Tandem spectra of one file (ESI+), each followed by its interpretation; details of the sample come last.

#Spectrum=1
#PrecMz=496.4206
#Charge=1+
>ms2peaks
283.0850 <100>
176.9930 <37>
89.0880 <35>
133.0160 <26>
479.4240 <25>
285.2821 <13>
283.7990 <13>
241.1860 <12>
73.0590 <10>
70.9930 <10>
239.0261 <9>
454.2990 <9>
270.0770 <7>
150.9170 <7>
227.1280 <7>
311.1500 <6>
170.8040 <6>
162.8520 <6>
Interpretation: Composition C26H58NO7+; not identified further. This scan alone may not settle the call. Much of the strong signal is not assigned to this ion. It comes off at 3.8 min.

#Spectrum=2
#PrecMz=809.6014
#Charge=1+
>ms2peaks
237.1241 <100> C10H22O4P+
424.2460 <60> C19H39NO7P+
266.1480 <46>
96.8960 <18>
422.2370 <9>
508.1471 <9>
310.0930 <8>
476.4280 <7>
413.1730 <7>
165.0591 <6>
575.0690 <6>
554.5310 <6>
426.6750 <6>
404.8600 <5>
422.7340 <5>
282.0660 <5>
237.7860 <5>
183.9400 <5>
Interpretation: Likely the lipid PS 36:0 (C42H82NO10P, [M+NH4]+). It comes off at 3.9 min.

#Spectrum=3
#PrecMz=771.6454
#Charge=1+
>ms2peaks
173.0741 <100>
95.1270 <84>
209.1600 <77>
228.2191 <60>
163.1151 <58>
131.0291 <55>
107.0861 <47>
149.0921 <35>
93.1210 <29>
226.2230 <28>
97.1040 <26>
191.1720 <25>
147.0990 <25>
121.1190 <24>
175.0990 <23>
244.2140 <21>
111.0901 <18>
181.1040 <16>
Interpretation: Low-mass fragments fit 149.0921 C5H13N2O3+. No confident formula. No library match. It comes off at 3.9 min.

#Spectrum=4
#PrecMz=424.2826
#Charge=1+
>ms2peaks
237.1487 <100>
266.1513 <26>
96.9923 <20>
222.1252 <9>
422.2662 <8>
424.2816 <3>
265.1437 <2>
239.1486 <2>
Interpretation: Candidate ion formulas, none certain: C20H43NO6P+ (100% of fragment height). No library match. It comes off at 3.9 min.

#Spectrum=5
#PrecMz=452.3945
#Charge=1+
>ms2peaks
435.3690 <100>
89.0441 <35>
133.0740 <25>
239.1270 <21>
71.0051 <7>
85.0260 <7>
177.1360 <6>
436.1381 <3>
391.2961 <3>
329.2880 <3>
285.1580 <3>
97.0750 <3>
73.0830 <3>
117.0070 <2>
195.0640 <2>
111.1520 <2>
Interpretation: Composition C24H54NO6+; not identified further. This scan alone may not settle the call. It comes off at 3.9 min.

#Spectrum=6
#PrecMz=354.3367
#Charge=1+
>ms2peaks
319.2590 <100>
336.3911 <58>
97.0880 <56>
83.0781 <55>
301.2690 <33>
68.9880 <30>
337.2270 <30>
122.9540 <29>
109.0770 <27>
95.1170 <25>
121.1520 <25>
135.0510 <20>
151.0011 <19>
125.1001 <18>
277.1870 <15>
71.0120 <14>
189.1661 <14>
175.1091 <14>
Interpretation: Best ion formula, uncertain: C22H44NO2+. Much of the strong signal is not assigned to this ion. It comes off at 3.7 min.

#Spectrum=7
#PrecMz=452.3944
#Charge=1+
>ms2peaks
435.3678 <100> C24H51O6+ loss of NH3
239.1488 <20> C10H23O6+
133.0858 <14>
89.0595 <8>
285.2786 <7>
177.1120 <6>
452.3944 <5> precursor
329.3049 <3>
Interpretation: Tentatively CCCCCCCCCCCCCCOCCOCCOCCOCCOCCO or a related isomer (C24H50O6, [M+NH4]+). It comes off at 3.8 min.
Chance of each structure for C24H50O6 [M+NH4]+: CCCCCCCCCCCCCCOCCOCCOCCOCCOCCO (0.64); other (0.36)

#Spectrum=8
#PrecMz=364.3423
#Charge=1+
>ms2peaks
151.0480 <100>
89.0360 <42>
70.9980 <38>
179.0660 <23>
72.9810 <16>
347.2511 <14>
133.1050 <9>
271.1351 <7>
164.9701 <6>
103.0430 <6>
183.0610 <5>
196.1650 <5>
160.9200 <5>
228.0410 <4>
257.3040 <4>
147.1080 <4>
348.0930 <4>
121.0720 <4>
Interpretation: Composition C20H46NO4+; not identified further. This scan alone may not settle the call. Much of the strong signal is not assigned to this ion. It comes off at 3.9 min.

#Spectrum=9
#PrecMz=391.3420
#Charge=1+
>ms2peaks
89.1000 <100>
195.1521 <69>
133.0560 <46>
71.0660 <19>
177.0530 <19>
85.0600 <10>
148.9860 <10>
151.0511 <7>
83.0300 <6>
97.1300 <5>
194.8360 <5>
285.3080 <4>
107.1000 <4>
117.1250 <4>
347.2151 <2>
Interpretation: Composition C22H47O5+; not identified further. This scan alone may not settle the call. Much of the strong signal is not assigned to this ion. It comes off at 3.9 min.

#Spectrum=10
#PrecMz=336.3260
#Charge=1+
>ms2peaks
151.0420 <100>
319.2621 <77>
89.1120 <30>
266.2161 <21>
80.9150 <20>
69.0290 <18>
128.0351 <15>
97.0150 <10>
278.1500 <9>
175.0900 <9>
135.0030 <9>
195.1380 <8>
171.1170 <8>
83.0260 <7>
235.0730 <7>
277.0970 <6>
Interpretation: Best ion formula, uncertain: C22H42NO+. This scan alone may not settle the call. Much of the strong signal is not assigned to this ion. It comes off at 3.8 min.

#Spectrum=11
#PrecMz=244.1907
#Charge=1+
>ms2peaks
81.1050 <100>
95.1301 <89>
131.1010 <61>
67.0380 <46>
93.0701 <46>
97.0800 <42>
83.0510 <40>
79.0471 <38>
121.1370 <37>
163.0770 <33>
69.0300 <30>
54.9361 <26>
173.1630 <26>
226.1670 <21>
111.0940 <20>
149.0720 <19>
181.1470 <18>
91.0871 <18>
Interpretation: Best ion formula, uncertain: C13H26NO3+. This scan alone may not settle the call. Much of the strong signal is not assigned to this ion. It comes off at 3.9 min.

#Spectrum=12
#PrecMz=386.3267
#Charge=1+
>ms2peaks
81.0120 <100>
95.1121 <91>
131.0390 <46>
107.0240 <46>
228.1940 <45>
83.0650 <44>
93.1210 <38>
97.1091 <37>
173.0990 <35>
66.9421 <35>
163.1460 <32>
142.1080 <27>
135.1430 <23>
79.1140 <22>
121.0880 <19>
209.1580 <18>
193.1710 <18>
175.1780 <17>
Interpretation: Low-mass fragments fit 142.1080 C5H12N5+. No confident formula. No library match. It comes off at 3.9 min.

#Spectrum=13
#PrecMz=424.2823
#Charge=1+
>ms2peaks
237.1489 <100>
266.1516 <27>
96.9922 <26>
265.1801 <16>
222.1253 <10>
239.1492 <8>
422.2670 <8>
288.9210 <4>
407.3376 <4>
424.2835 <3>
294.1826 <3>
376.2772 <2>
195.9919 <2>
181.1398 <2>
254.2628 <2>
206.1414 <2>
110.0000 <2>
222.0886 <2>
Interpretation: Candidate ion formulas, none certain: C20H43NO6P+ (76% of fragment height). Top candidate: [M+H]+ of C20H42NO6P. If C20H43NO6P+: main product ions: 266.1516 C11H25NO4P+, 222.1253 C9H21NO3P+, 96.9922 C4HO3+. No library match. It comes off at 3.8 min.

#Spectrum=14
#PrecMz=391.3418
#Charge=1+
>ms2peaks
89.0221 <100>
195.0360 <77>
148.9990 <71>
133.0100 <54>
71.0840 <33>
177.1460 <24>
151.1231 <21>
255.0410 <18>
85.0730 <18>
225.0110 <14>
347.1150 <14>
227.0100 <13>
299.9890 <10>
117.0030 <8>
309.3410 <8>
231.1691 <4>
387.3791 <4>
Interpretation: Composition C22H47O5+; not identified further. This scan alone may not settle the call. Much of the strong signal is not assigned to this ion. It comes off at 3.8 min.

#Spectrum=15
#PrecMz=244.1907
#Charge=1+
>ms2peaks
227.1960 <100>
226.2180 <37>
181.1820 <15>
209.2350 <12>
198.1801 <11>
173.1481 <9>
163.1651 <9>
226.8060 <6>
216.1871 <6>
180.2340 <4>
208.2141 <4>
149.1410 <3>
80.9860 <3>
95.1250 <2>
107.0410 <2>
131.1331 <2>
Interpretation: Ion C13H26NO3+, likely [M+H]+ of C13H25NO3; structure open. Much of the strong signal is not assigned to this ion. It comes off at 3.9 min.

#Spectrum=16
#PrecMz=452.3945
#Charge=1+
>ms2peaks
435.3680 <100> C24H51O6+ loss of NH3
239.1487 <19> C10H23O6+
133.0857 <14>
89.0595 <9>
329.3050 <6>
285.2785 <5>
452.3952 <4> precursor
177.1119 <4>
221.1382 <3>
435.3327 <3>
147.1057 <2>
391.3417 <2>
71.0854 <2>
147.1128 <2>
Interpretation: Tentatively CCCCCCCCCCCCCCOCCOCCOCCOCCOCCO or a related isomer (C24H50O6, [M+NH4]+). Class: Organooxygen compounds. It comes off at 3.9 min.
Chance of each structure for C24H50O6 [M+NH4]+: CCCCCCCCCCCCCCOCCOCCOCCOCCOCCO (0.63); other (0.37)

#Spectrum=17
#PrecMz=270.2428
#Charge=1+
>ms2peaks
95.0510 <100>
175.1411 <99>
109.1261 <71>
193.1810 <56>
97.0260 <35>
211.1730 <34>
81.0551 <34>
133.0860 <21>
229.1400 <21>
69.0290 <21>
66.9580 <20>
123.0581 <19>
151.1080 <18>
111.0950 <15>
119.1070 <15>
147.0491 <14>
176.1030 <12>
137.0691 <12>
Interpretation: Best ion formula, uncertain: C16H32NO2+. Much of the strong signal is not assigned to this ion. It comes off at 3.9 min.

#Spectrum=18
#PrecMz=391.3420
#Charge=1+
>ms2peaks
195.1226 <100> C8H19O5+
89.0595 <80>
391.3418 <76> precursor
133.0857 <64>
177.1120 <22>
71.0853 <17> C5H11+
147.1088 <11>
285.2788 <11> C18H37O2+
151.0962 <11> C6H15O4+
85.1009 <10> C6H13+
107.0701 <8> C4H11O3+
149.0230 <7>
147.1159 <7> C11H15+
147.1020 <5> C7H15O3+
99.1168 <4>
272.2046 <4>
144.8741 <3>
249.9176 <3>
Interpretation: [M+H]+ of C22H46O5; probably 2-[2-[2-(2-tetradecoxyethoxy)ethoxy]ethoxy]ethanol, CCCCCCCCCCCCCCOCCOCCOCCOCCO or a near isomer. Class: Organooxygen compounds. It comes off at 3.9 min.
Chance of each structure for C22H46O5 [M+H]+: 2-[2-[2-(2-tetradecoxyethoxy)ethoxy]ethoxy]ethanol, CCCCCCCCCCCCCCOCCOCCOCCOCCO (0.70); other (0.30)

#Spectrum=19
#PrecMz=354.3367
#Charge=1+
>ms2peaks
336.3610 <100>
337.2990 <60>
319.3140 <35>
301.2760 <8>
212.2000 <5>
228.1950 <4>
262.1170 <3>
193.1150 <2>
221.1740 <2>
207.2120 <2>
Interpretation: Best ion formula, uncertain: C22H44NO2+. This scan alone may not settle the call. Much of the strong signal is not assigned to this ion. It comes off at 3.7 min.

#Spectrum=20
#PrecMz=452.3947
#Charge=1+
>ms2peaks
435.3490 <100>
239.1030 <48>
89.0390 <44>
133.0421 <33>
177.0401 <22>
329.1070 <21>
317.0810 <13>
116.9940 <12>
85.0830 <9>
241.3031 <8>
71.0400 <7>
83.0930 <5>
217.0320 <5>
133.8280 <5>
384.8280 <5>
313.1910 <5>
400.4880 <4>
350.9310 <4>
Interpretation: Composition C24H54NO6+; not identified further. This scan alone may not settle the call. Much of the strong signal is not assigned to this ion. It comes off at 3.9 min.

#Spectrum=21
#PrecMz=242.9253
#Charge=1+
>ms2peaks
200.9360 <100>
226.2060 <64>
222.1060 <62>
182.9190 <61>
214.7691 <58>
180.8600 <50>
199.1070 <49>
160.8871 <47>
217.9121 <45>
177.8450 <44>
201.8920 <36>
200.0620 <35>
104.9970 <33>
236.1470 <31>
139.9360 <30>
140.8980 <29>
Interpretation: Likely inorganic or metal-containing ion. It comes off at 3.8 min.

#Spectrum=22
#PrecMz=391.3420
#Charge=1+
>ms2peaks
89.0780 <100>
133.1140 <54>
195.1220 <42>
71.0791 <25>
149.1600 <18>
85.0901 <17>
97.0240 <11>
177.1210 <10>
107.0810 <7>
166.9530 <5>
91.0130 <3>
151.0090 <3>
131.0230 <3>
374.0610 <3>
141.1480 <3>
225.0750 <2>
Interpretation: Composition C22H47O5+; not identified further. This scan alone may not settle the call. Much of the strong signal is not assigned to this ion. It comes off at 3.9 min.

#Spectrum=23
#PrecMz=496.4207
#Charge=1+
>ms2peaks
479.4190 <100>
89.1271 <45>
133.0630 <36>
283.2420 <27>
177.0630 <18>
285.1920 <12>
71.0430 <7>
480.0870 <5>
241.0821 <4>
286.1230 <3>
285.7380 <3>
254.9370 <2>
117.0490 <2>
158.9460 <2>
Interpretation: Composition C26H58NO7+; not identified further. This scan alone may not settle the call. It comes off at 3.8 min.

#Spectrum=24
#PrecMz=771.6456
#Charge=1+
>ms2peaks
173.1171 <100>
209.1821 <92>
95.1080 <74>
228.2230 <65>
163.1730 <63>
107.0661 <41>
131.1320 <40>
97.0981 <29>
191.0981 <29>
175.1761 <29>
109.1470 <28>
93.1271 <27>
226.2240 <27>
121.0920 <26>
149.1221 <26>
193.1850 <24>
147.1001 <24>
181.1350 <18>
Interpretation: Low-mass fragments fit 173.1171 C9H17O3+. No confident formula. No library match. It comes off at 3.9 min.

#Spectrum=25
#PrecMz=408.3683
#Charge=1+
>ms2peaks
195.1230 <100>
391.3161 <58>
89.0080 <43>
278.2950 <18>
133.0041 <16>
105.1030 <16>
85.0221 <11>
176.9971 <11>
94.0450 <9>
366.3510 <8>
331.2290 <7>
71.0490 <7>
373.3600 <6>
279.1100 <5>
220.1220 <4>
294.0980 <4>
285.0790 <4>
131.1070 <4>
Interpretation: Best ion formula, uncertain: C22H50NO5+. This ion alone may not settle the call. Much of the strong signal is not assigned to this ion. It comes off at 3.8 min.

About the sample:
Organism: Komagataella phaffii
Mass spectrometer: Orbitrap ID-X
Study design: Lipidomics of the yeast Komagataella phaffii by reverse-phase LC-MS/MS and MSn on an Orbitrap ID-X. The data set serves lipid annotation using MS3 fragmentation; no experimental groups are compared.
Method: reverse phase, positive mode, MSn (MS3) on Orbitrap ID-X
Material: yeast cells
Study: Komagataella phaffii lipids RP IDX
